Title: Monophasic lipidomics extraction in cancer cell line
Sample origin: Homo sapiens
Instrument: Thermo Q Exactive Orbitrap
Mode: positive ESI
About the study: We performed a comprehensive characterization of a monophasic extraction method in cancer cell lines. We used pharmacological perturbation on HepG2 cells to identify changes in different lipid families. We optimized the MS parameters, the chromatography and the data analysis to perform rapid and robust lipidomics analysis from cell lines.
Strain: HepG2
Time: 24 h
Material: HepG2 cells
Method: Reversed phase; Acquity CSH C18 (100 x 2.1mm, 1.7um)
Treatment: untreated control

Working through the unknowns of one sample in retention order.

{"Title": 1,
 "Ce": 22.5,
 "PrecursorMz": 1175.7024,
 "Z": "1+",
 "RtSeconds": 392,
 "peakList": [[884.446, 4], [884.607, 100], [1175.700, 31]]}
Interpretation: Tentatively GM3 d18:1/16:0, CCCCCCCCCCCCCC=CC(O)C(COC1OC(CO)C(OC2OC(CO)C(O)C(OC3(C(=O)O)CC(O)C(NC(C)=O)C(C(O)C(O)CO)O3)C2O)C(O)C1O)NC(=O)CCCCCCCCCCCCCCC or a related isomer (C57H104N2O21, [M+Na]+). Likely class: Sphingolipids. This ion alone may not settle the call.

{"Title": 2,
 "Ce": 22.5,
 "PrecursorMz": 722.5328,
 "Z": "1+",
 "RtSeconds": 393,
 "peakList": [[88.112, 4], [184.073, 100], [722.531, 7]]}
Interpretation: A weak lead: PS O-32:0, C38H76NO9P, [M+H]+.
Peaks: m/z 722.531 C38H77NO9P+ (precursor); m/z 184.073 C5H15NO4P+

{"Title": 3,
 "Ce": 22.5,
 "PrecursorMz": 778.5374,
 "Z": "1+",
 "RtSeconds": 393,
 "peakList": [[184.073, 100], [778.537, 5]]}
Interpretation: C44H77NO8P+; most likely C44H76NO8P as [M+H]+. No structure assigned. Likely class: Glycerophospholipids. This scan alone may not settle the call.
Peaks: m/z 778.537 C44H77NO8P+ (precursor); m/z 184.073 C5H15NO4P+
